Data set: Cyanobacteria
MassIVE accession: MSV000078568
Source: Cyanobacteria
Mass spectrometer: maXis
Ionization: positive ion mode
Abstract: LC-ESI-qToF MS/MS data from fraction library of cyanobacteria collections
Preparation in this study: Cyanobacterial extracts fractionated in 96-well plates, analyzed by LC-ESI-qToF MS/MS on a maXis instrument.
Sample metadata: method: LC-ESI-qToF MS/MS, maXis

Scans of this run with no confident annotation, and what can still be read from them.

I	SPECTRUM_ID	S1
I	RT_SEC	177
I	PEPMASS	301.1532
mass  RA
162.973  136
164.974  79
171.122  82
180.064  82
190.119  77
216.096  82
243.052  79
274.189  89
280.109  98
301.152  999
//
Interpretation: The ion is C15H22N2NaO3+. This ion alone may not settle the call.

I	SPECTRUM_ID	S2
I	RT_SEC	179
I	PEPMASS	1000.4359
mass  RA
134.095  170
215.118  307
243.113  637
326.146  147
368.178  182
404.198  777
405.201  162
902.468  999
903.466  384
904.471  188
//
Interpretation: Likely formula C47H65N7O15S ([M+H]+, ion C47H66N7O15S+).
Assigned peaks: 134.095 C9H12N+ | 215.118 C13H15N2O+ | 902.468 C47H64N7O11+ (H2O4S lost)

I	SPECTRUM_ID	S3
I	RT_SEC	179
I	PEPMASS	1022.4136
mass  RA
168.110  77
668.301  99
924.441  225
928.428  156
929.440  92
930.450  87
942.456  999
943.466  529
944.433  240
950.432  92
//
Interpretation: Likely formula C47H65N7O15S ([M+Na]+, ion C47H65N7NaO15S+). This ion alone may not settle the call.
Assigned peaks: 942.456 C47H65N7NaO12+ (SO3 lost)
